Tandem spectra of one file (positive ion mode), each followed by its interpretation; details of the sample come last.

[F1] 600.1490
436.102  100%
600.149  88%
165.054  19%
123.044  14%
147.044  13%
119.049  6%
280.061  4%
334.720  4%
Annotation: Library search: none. Candidate ion formulas, none certain: C32H26NO11+, score 0.33. Eluted at 281 s.

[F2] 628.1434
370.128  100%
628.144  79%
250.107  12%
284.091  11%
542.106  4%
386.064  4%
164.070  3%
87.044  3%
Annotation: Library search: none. Candidate ion formulas, none certain: C26H31NO15P+, score 0.12. Eluted at 311 s.

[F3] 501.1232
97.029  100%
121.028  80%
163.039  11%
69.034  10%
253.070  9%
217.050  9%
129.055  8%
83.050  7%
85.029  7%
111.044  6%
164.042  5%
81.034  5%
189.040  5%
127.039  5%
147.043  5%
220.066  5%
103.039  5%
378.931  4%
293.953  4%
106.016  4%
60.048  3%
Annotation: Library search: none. Candidate ion formulas, none certain: C15H26N4O13P+, score 0.33. Small ions: 129.055 C6H9O3+, 97.029 C5H5O2+, 85.029 C4H5O2+, 83.050 C5H7O+, 81.034 C5H5O+, 69.034 C4H5O+. Eluted at 334 s.

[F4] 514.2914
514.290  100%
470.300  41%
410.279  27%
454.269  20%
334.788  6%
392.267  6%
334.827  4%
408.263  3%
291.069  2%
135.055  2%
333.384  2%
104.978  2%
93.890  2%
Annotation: Best ion formula, uncertain: C27H45O7S+. The selected precursor is its M+1 isotope peak. Eluted at 346 s.

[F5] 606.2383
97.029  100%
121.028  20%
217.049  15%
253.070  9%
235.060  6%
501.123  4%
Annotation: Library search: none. Candidate ion formulas, none certain: C26H40NO15+, score 0.88. The first would be C26H36O15 as [M+NH4]+. If C26H40NO15+: main product ions: 253.070 C12H13O6+, 235.060 C12H11O5+, 217.049 C12H9O4+, 121.028 C7H5O2+, 97.029 C5H5O2+. Eluted at 333 s.

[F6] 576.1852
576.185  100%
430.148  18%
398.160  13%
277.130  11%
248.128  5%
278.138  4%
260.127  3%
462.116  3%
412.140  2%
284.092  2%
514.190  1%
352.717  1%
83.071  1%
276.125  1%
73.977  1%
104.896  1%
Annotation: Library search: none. Candidate ion formulas, none certain: C29H29F3NO8+, score 0.10. Eluted at 313 s.

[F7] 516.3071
438.274  100% C26H36N3O3+
392.270  22% C25H34N3O+
498.297  21% C28H40N3O5+
334.780  11%
334.820  10%
394.285  7% C25H36N3O+
319.226  7%
456.288  6%
190.096  6%
181.087  5% C10H13O3+
197.859  4%
111.087  4%
96.036  4%
Annotation: Best ion formula, uncertain: C28H42N3O6+. Eluted at 340 s.

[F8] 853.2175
273.075  100% C15H13O5+
431.097  72% C21H19O10+
247.060  53% C13H11O5+
551.118  49% C28H23O12+
449.089  37% C24H17O9+
567.112  37% C28H23O13+
457.115  25% C23H21O10+
329.066  24% C17H13O7+
419.075  23% C23H15O8+
353.065  21% C19H13O7+
533.105  20% C28H21O11+
549.100  19% C28H21O12+
465.081  18% C24H17O10+
703.164  18% C36H31O15+
489.081  18% C26H17O10+
355.081  17% C19H15O7+
601.134  16% C32H25O12+
413.085  15% C21H17O9+
299.055  15% C16H11O6+
383.075  14% C20H15O8+
473.089  14% C26H17O9+
147.044  13% C9H7O2+
Annotation: Likely formula C41H40O20 ([M+H]+, ion C41H41O20+). Eluted at 280 s.

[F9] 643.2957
317.211  100% C20H29O3+
299.200  58% C20H27O2+
149.133  25% C11H17+
334.791  25%
133.101  11% C10H13+
334.848  10%
82.929  9%
127.039  8% C6H7O3+
280.312  8%
82.038  8%
528.622  8%
632.054  7%
172.806  7%
334.829  7%
284.311  7%
136.065  7%
68.074  6%
Annotation: Best ion formula, uncertain: C29H48NaO14+. This ion alone may not settle the call. Eluted at 338 s.

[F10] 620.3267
319.226  100% C20H31O3+
301.216  96% C20H29O2+
167.107  18% C10H15O2+
283.205  16% C20H27O+
197.117  13% C11H17O3+
334.786  12%
147.117  10% C11H15+
334.752  10%
334.820  9%
317.211  7% C20H29O3+
83.050  7% C5H7O+
111.915  6%
195.102  6% C11H15O3+
427.450  6%
201.162  6%
90.972  6%
158.104  5%
73.931  5%
Annotation: Best ion formula, uncertain: C29H50NO13+. Eluted at 314 s.

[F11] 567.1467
391.099  100% C17H20NaO9+
567.147  77% C27H28NaO12+ (precursor)
199.037  37% C10H8NaO3+
177.054  25% C10H9O3+
373.088  19% C17H18NaO8+
215.052  10% C7H12NaO6+
334.737  10%
82.932  5%
423.072  5% C22H15O9+
405.122  5%
197.042  4% C7H10NaO5+
260.772  4%
127.050  4%
145.922  4%
207.153  4%
100.020  3%
57.035  3%
Annotation: Tentatively 3,5-Diferuloylquinic acid, COc1cc(C=CC(=O)OC2CC(O)(C(=O)O)CC(OC(=O)C=Cc3ccc(O)c(OC)c3)C2O)ccc1O or a related isomer (C27H28O12, [M+Na]+). Likely class: Organooxygen compounds. Eluted at 341 s.

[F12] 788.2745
149.060  100% C9H9O2+
131.049  86% C9H7O+
121.065  58% C8H9O+
269.080  55% C16H13O4+
121.028  39% C7H5O2+
287.091  35% C16H15O5+
103.054  19% C8H7+
93.070  12% C7H9+
127.039  6% C6H7O3+
173.044  6% C7H9O5+
293.100  5%
139.038  4%
103.048  4%
79.055  4%
564.430  4%
566.776  3%
674.240  3%
306.131  3%
Annotation: Tentatively niruride, CC(=O)OCC1OC(OC2(COC(C)=O)OC(COC(=O)C=Cc3ccccc3)C(O)C2OC(=O)C=Cc2ccccc2)C(OC(C)=O)C(O)C1OC(C)=O or a related isomer (C38H42O17, [M+NH4]+). Eluted at 278 s.
Chance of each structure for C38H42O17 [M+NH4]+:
  niruride, CC(=O)OCC1OC(OC2(COC(C)=O)OC(COC(=O)C=Cc3ccccc3)C(O)C2OC(=O)C=Cc2ccccc2)C(OC(C)=O)C(O)C1OC(C)=O, p=0.56
  something else, p=0.44

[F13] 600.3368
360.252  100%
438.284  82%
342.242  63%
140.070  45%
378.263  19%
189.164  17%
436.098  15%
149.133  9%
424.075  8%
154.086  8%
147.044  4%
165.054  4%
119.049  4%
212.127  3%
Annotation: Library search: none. Candidate ion formulas, none certain: C30H50NO11+, score 0.55. If C30H50NO11+: fragment formulas: 438.284 C24H40NO6+, 378.263 C22H36NO4+, 360.252 C22H34NO3+, 342.242 C22H32NO2+, 189.164 C14H21+, 154.086 C8H12NO2+, 149.133 C11H17+, 147.044 C9H7O2+. Neutral losses: C6H10O5 to 438.284. Eluted at 279 s.

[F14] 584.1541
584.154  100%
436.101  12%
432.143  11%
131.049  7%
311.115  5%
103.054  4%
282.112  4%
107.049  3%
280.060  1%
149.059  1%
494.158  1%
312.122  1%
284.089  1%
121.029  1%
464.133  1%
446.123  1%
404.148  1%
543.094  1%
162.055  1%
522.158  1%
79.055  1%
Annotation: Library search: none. Candidate ion formulas, none certain: C32H26NO10+, score 0.31. Small ions: 107.049 C7H7O+, 103.054 C8H7+. Eluted at 311 s.

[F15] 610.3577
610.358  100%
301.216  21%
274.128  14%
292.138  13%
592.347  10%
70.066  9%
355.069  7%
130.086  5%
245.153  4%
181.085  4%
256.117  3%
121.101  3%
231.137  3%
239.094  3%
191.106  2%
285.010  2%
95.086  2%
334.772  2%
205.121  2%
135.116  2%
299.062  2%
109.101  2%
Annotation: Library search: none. Formula: undetermined. Neutral losses: H2O to 592.347. Small ions: 130.086 C6H12NO2+, 121.101 C9H13+, 109.101 C8H13+, 95.086 C7H11+, 70.066 C4H8N+. Eluted at 313 s.

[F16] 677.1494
163.039  100% C9H7O3+
295.060  21% C17H11O5+
319.080  11% C16H15O7+
497.104  10% C32H17O6+
313.070  8% C17H13O6+
323.054  8% C18H11O6+
334.782  7%
334.745  6%
251.070  5% C16H11O3+
635.064  4%
624.284  4%
491.815  4%
269.080  4%
230.988  4%
355.416  3%
375.927  3%
162.016  3%
Annotation: Best ion formula, uncertain: C34H29O15+. Eluted at 319 s.

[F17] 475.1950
313.143  100% C19H21O4+
151.075  96% C9H11O2+
287.127  73% C17H19O4+
189.091  65% C12H13O2+
331.154  63% C19H23O5+
285.112  47% C17H17O4+
271.059  43% C15H11O5+
127.039  41% C6H7O3+
281.116  36% C18H17O3+
137.059  33% C8H9O2+
253.122  26% C17H17O2+
439.176  17% C25H27O7+
163.075  16% C10H11O2+
255.101  16% C16H15O3+
99.044  14% C5H7O2+
207.101  11% C12H15O3+
175.075  11% C11H11O2+
163.039  11% C9H7O3+
249.092  9% C17H13O2+
369.170  9% C22H25O5+
149.059  8% C9H9O2+
411.176  7%
Annotation: Likely formula C25H30O9 ([M+H]+, ion C25H31O9+). Eluted at 311 s.

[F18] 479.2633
317.210  100% C20H29O3+
195.102  22% C11H15O3+
317.064  15%
479.264  14% C26H39O8+ (precursor)
299.199  11% C20H27O2+
167.107  10% C10H15O2+
83.050  9% C5H7O+
287.054  8%
303.049  8%
247.169  5% C16H23O2+
135.081  5% C9H11O+
125.060  5% C7H9O2+
334.791  5%
247.133  4% C15H19O3+
334.758  4%
149.096  3%
Annotation: Best ion formula, uncertain: C26H39O8+. This ion alone may not settle the call. Eluted at 309 s.

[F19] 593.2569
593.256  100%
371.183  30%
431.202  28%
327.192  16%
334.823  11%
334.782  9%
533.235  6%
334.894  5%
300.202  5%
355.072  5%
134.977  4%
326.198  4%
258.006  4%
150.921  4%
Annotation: Composition C28H42NaO12+; not identified further. Eluted at 346 s.

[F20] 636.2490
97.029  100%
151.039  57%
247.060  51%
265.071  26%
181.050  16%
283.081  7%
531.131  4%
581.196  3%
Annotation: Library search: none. Candidate ion formulas, none certain: C27H42NO16+, score 0.86. The first would be C27H38O16 as [M+NH4]+. If C27H42NO16+: fragment formulas: 283.081 C13H15O7+, 265.071 C13H13O6+, 247.060 C13H11O5+, 181.050 C9H9O4+, 151.039 C8H7O3+, 97.029 C5H5O2+. Eluted at 334 s.

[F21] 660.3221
299.200  100% C20H27O2+
119.086  38% C9H11+
229.122  26% C15H17O2+
215.106  21% C14H15O2+
193.122  18% C12H17O2+
317.210  15% C20H29O3+
257.152  11%
133.101  9% C10H13+
149.132  6% C11H17+
217.122  4%
109.101  4%
171.117  4%
Annotation: Likely formula C31H46O14 ([M+NH4]+, ion C31H50NO14+). Eluted at 344 s.

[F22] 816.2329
163.039  100% C9H7O3+
121.028  24% C7H5O2+
499.123  14% C25H23O11+
265.071  7% C13H13O6+
319.080  6% C16H15O7+
445.114  5% C22H21O10+
139.038  4% C7H7O3+
283.080  4%
Annotation: Likely formula C38H38O19 ([M+NH4]+, ion C38H42NO19+). Eluted at 289 s.
Chance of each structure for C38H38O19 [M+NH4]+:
  O=C(C=Cc1ccc(O)c(O)c1)OC1CC(O)(C(=O)O)CC(OC(=O)C=Cc2ccc(O)c(O)c2)C1OC(=O)c1ccc(OC2OC(CO)C(O)C(O)C2O)cc1 (in silico), p=0.06
  O=C(C=Cc1ccc(O)c(O)c1)OC1CC(O)(C(=O)O)CC(OC(=O)c2ccc(OC3OC(CO)C(O)C(O)C3O)cc2)C1OC(=O)C=Cc1ccc(O)c(O)c1 (in silico), p=0.04
  something else, p=0.90

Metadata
Sample origin: Vitex agnus-castus
Mass spectrometer: Orbitrap Fusion
Setting: botanical garden, adult live plants
Material: flower
Dataset: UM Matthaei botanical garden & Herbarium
